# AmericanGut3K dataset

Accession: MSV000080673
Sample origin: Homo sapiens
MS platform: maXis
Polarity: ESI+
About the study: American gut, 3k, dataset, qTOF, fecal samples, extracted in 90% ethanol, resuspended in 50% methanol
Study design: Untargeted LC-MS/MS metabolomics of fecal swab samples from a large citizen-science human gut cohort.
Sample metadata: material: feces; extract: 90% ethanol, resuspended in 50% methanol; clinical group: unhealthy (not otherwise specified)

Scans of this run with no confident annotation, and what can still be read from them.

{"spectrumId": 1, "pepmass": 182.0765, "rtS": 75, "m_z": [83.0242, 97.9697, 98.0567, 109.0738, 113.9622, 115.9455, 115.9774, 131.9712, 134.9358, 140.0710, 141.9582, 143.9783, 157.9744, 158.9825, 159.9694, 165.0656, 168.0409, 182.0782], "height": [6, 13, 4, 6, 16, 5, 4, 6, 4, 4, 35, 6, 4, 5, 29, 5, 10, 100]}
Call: Reads as inorganic or metal-containing ion. Confidence 0.80.

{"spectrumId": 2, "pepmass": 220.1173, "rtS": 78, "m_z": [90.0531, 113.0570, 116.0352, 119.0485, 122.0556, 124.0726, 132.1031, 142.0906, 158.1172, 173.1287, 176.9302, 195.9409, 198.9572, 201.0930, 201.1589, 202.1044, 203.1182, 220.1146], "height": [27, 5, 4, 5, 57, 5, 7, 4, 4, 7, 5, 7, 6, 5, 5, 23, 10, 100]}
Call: Tentatively pantothenic acid, CC(C)(CO)C(O)C(=O)NCCC(=O)O (C9H17NO5, [M+H]+). This scan alone may not settle the call. Confidence 0.52.
Annotated peaks: m/z 90.0531 C3H8NO2+ | m/z 116.0352 C4H6NO3+ | m/z 119.0485 C8H7O+ | m/z 158.1172 C8H16NO2+ | m/z 202.1044 C9H16NO4+ | m/z 220.1146 C9H18NO5+ (precursor)
Ranked candidates for C9H17NO5 [M+H]+: pantothenic acid, CC(C)(CO)C(O)C(=O)NCCC(=O)O: 52% | none of these: 48%

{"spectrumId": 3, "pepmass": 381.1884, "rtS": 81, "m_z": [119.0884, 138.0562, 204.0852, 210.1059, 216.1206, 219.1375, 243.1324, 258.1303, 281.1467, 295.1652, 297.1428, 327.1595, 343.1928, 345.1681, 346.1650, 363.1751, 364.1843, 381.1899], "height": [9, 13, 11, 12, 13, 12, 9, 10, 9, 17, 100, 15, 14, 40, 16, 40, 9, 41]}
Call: Ion formula probably C18H30NaO7+. The call may need more than this one scan. Confidence 0.60.
Annotated peaks: m/z 219.1375 C14H19O2+ | m/z 243.1324 C14H20NaO2+ | m/z 363.1751 C18H28NaO6+ | m/z 381.1899 C18H30NaO7+ (precursor)

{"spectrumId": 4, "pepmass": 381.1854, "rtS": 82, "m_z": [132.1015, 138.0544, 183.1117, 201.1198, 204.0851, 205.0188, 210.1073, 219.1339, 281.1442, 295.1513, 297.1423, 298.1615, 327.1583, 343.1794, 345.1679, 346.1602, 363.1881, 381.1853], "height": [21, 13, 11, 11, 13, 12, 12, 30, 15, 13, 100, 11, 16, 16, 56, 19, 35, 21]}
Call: Ion formula probably C18H30NaO7+. The call may need more than this one scan.

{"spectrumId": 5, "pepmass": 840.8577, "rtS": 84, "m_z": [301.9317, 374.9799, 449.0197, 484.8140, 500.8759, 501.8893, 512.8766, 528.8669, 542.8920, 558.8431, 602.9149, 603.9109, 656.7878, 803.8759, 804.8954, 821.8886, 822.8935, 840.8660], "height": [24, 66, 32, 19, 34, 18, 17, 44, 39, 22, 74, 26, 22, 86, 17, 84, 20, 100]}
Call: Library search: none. No formula scored well.

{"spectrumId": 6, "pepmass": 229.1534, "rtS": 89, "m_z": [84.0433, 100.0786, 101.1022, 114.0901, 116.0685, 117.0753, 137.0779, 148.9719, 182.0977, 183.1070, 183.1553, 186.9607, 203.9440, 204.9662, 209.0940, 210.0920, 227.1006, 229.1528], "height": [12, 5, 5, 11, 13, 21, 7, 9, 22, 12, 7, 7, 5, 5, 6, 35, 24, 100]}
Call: Ion formula probably C11H21N2O3+. This scan alone may not settle the call.

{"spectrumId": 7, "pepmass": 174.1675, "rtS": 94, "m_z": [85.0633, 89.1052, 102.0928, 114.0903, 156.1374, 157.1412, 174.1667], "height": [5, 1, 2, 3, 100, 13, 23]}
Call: Ion formula probably C9H21N2O+. What was isolated is the M+1 isotope of that ion. Confidence 0.54.

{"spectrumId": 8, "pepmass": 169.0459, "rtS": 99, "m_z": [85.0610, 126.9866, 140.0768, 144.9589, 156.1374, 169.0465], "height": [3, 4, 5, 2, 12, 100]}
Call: Ion formula probably C6H10NaO4+. Another ion of the same compound would help confirm this.

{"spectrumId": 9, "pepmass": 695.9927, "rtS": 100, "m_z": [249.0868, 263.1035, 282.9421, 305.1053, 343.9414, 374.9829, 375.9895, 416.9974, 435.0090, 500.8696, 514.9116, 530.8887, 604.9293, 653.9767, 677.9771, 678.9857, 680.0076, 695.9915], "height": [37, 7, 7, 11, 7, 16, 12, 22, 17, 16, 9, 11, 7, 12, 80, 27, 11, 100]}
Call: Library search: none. No formula scored well. Neutral losses: H2O to 677.9771, C2H2O to 653.9767.

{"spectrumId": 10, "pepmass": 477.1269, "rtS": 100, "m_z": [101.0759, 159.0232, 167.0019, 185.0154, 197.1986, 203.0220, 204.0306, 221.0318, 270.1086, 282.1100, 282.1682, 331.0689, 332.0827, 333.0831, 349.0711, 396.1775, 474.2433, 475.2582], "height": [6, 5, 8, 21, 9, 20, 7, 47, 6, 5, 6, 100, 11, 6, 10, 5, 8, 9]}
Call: Reads as metal adduct ion. This scan alone may not settle the call. Confidence 0.69.

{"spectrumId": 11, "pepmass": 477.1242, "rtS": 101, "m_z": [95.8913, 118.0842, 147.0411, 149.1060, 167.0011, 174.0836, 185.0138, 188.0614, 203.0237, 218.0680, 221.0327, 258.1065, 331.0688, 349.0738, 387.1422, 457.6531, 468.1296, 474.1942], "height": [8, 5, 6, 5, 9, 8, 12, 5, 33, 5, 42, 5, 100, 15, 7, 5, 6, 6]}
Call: Reads as metal adduct ion. This scan alone may not settle the call. Confidence 0.50.

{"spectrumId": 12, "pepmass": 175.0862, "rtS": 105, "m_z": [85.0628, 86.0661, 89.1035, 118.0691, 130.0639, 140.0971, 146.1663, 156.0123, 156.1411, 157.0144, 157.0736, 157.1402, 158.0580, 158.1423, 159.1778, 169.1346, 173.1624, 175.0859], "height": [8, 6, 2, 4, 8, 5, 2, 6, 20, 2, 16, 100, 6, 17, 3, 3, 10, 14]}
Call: Composition C10H11N2O+; not identified further. This scan alone may not settle the call.

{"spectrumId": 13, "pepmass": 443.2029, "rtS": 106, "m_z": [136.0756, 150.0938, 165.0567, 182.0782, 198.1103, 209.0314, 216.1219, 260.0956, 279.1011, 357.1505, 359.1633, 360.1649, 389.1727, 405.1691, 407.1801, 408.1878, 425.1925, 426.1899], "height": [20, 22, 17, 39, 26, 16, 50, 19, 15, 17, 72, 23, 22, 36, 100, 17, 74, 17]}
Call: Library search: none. Tentative formulas, best first: C21H35N2O4S2+, score 0.08. Neutral losses: H2O to 425.1925, 2 H2O to 407.1801, 3 H2O to 389.1727.

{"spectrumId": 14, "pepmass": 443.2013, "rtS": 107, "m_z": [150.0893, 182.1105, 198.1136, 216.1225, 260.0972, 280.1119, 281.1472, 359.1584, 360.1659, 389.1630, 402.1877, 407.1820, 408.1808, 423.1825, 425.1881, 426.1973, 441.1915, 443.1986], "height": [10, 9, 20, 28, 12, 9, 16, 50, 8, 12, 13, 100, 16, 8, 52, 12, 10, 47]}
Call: Likely formula C20H30N2O9 ([M+H]+, ion C20H31N2O9+). Confidence 0.74.
Annotated peaks: m/z 150.0893 C9H12NO+ | m/z 216.1225 C10H18NO4+ | m/z 260.0972 C7H18NO9+ | m/z 281.1472 C14H21N2O4+ | m/z 359.1584 C19H23N2O5+ | m/z 407.1820 C20H27N2O7+ | m/z 425.1881 C20H29N2O8+ | m/z 443.1986 C20H31N2O9+ (precursor)
Ranked candidates for C20H30N2O9 [M+H]+: CC(C)C(NCC1(O)OCC(O)C(O)C1O)C(=O)NC(Cc1ccc(O)cc1)C(=O)O: 17% | CC(C)C(NCC(=O)C(O)C(O)C(O)CO)C(=O)NC(Cc1ccc(O)cc1)C(=O)O (in silico): 8% | none of these: 75%

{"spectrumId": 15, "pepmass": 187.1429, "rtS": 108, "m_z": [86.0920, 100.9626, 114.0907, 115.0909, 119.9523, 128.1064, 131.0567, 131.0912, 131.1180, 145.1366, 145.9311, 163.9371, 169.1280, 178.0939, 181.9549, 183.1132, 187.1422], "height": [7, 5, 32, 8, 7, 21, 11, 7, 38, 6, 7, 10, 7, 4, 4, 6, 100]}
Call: Likely formula C9H18N2O2 ([M+H]+, ion C9H19N2O2+). This scan alone may not settle the call. Confidence 0.83.
Annotated peaks: m/z 114.0907 C6H12NO+ | m/z 128.1064 C7H14NO+ | m/z 131.1180 C6H15N2O+ | m/z 187.1422 C9H19N2O2+ (precursor)
